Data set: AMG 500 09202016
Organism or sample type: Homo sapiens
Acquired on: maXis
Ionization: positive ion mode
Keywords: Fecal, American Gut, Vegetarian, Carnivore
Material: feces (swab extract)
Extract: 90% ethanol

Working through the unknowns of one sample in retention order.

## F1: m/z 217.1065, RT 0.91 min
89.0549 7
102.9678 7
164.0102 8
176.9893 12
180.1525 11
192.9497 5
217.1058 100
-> Ion formula probably C10H17O5+. This scan alone may not settle the call.

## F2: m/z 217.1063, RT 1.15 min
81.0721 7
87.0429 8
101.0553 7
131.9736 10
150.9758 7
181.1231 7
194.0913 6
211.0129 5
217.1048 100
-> Ion formula probably C9H14N4NaO+. This scan alone may not settle the call.

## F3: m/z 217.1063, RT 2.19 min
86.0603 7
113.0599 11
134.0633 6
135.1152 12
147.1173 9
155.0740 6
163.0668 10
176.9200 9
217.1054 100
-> Ion formula probably C10H17O5+. This scan alone may not settle the call.

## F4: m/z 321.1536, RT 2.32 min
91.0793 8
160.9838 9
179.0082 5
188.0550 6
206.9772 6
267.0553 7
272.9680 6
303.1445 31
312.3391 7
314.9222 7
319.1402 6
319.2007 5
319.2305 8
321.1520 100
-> Candidate ion formulas, none certain: C14H25O8+ (21% of fragment height).

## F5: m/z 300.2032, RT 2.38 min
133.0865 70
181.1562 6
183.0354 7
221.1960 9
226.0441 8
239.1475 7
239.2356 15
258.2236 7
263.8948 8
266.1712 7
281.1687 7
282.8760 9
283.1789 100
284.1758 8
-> Ion formula probably C12H30NO7+. This scan alone may not settle the call.

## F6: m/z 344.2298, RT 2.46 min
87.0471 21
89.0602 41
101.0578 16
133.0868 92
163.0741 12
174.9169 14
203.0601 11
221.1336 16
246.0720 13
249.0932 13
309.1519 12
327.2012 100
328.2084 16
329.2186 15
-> [M+NH4]+ of C14H30O8, probably heptaethylene glycol, OCCOCCOCCOCCOCCOCCOCCO. Class: Organooxygen compounds. This scan alone may not settle the call. (p = 0.85).
Peak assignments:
327.2012 = C14H31O8+
163.0741 = C10H11O2+
133.0868 = C6H13O3+ (*CCOCCOCCO)
89.0602 = C4H9O2+ (*CCOCCO)
Structure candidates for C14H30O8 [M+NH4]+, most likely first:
heptaethylene glycol, OCCOCCOCCOCCOCCOCCOCCO, p=0.85
something else, p=0.15

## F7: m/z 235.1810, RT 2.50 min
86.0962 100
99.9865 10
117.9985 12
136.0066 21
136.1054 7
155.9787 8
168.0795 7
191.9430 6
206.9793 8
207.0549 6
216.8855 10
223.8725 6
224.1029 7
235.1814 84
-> Ion formula probably C14H23N2O+. Class: Benzene and substituted derivatives. (p = 0.67).
Peak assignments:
235.1814 = C14H23N2O+ (precursor)
86.0962 = C5H12N+

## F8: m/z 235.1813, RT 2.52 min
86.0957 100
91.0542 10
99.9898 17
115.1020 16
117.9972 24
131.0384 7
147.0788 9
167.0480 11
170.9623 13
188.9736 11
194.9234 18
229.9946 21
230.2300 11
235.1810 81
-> Ion formula probably C14H23N2O+.

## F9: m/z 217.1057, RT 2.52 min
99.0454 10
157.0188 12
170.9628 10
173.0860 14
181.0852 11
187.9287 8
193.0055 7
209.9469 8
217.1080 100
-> Ion formula probably C10H17O5+. This scan alone may not settle the call.

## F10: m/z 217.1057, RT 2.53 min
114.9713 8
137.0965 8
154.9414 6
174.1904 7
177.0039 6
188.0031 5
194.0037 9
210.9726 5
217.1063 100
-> Ion formula probably C10H17O5+. This scan alone may not settle the call.

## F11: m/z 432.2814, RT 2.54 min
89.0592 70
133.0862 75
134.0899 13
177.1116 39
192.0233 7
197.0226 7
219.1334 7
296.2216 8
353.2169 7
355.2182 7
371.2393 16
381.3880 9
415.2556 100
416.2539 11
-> [M+NH4]+ of C18H38O10, probably Nonaethylene glycol, OCCOCCOCCOCCOCCOCCOCCOCCOCCO. Class: Organooxygen compounds. (p = 0.81).
Peak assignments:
415.2556 = C18H39O10+
353.2169 = C16H33O8+ (*CCOCCOCCOCCOCCOCCOCCOCCO)
296.2216 = C17H30NO3+
177.1116 = C8H17O4+ (*CCOCCOCCOCCO)
133.0862 = C6H13O3+ (*CCOCCOCCO)
89.0592 = C4H9O2+ (*CCOCCO)
Structure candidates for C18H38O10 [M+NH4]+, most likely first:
Nonaethylene glycol, OCCOCCOCCOCCOCCOCCOCCOCCOCCO, p=0.81
something else, p=0.19

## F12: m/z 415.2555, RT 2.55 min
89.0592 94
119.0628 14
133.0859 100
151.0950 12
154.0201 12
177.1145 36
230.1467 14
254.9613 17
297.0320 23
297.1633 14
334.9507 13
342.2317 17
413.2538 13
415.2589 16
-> Tentatively Nonaethylene glycol, OCCOCCOCCOCCOCCOCCOCCOCCOCCO (C18H38O10, [M+H]+).

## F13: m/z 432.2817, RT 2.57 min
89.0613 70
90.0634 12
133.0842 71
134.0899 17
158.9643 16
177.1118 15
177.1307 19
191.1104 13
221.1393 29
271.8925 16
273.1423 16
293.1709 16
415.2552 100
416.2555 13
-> Ion formula probably C18H42NO10+. The call may need more than this one scan. Some main peaks are unassigned, so the spectrum may be mixed.

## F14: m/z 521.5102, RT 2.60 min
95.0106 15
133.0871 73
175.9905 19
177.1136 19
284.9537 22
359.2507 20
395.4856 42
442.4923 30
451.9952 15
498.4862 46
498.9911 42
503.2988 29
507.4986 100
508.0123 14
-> Not annotated.

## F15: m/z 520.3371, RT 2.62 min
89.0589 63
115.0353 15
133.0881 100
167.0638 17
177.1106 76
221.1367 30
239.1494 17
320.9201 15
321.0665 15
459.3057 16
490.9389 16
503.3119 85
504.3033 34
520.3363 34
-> Precursor loses NH3 to 503.3119. Candidate ion formulas, none certain: C28H46N3O6+ (58% of fragment height). Assuming C28H46N3O6+: assigned ions: 504.3033 C27H42N3O6+, 503.3119 C28H43N2O6+, 239.1494 C10H23O6+.

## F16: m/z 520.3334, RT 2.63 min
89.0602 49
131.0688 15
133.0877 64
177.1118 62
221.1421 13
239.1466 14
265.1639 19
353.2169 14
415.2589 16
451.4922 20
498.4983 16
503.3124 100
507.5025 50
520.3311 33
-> Composition C22H50NO12+; not identified further.

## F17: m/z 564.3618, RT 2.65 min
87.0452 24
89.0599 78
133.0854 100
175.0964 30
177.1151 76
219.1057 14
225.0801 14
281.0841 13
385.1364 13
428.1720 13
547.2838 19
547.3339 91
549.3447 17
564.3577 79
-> Ion formula probably C24H54NO13+. Class: Organooxygen compounds. (p = 0.74).
Peak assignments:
564.3577 = C24H54NO13+ (precursor)
547.3339 = C24H51O13+
177.1151 = C11H15NO+•
175.0964 = C8H15O4+
133.0854 = C6H13O3+
89.0599 = C4H9O2+

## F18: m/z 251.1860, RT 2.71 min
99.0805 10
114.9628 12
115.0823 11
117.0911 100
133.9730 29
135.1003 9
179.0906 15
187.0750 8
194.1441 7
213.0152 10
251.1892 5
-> Tentatively 2,2'-(Oxydimethanediyl)bis(2-ethylpropane-1,3-diol), CCC(CO)(CO)COCC(CC)(CO)CO (C12H26O5, [M+H]+). (p = 0.51).
Peak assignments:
179.0906 = C7H15O5+
135.1003 = C6H15O3+
117.0911 = C6H13O2+
99.0805 = C6H11O+
Structure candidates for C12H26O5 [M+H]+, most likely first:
2,2'-(Oxydimethanediyl)bis(2-ethylpropane-1,3-diol), CCC(CO)(CO)COCC(CC)(CO)CO, p=0.51
something else, p=0.49

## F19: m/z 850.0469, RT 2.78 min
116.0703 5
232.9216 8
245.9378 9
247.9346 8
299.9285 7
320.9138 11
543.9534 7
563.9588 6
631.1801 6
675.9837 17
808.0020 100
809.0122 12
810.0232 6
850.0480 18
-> Precursor loses C3H6 to 808.0020.

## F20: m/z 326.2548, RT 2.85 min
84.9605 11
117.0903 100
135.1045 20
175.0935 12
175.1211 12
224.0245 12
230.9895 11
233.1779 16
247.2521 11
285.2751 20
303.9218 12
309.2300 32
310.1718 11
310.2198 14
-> Unassigned.

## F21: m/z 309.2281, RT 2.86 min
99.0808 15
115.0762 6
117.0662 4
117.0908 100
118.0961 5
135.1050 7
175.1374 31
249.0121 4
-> Not annotated.

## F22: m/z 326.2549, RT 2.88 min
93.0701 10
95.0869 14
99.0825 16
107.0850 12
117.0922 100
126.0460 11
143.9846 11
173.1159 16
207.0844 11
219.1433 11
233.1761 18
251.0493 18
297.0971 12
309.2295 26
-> Precursor loses NH3 to 309.2295.

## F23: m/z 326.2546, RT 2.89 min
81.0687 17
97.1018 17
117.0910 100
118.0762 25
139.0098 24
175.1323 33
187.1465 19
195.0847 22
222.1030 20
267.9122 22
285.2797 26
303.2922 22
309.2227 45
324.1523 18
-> Unassigned.

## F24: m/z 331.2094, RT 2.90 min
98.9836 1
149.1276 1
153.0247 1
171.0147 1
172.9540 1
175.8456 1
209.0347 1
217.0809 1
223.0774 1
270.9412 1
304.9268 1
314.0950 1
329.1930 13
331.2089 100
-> No annotation.

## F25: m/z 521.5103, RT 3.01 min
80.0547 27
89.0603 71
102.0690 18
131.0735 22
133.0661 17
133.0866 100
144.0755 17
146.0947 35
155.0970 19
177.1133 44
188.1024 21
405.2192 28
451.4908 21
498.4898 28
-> Unassigned.

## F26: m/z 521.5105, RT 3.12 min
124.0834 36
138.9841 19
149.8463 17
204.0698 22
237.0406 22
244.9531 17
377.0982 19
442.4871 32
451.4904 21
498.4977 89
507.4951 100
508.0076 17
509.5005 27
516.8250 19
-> Unassigned.

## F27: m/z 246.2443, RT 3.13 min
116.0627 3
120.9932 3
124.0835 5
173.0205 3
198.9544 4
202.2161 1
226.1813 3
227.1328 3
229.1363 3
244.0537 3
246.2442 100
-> Ion formula probably C14H32NO2+. This scan alone may not settle the call.

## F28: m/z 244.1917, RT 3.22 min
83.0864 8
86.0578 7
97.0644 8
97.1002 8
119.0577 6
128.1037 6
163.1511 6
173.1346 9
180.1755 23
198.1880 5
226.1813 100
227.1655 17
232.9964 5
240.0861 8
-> [M+H]+ of C13H25NO3; probably N-Undecanoylglycine, CCCCCCCCCCC(=O)NCC(=O)O or a near isomer. (p = 0.83).
Peak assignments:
226.1813 = C13H24NO2+
180.1755 = C12H22N+
97.1002 = C7H13+
97.0644 = C6H9O+
83.0864 = C6H11+
Structure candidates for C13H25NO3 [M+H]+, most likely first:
N-Undecanoylglycine, CCCCCCCCCCC(=O)NCC(=O)O, p=0.83
something else, p=0.17

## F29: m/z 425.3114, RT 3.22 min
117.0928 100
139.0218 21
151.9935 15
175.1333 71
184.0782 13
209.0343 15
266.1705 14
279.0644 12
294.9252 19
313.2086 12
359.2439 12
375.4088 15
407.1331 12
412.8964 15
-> Ion formula probably C21H45O8+. Some main peaks are unassigned, so the spectrum may be mixed.
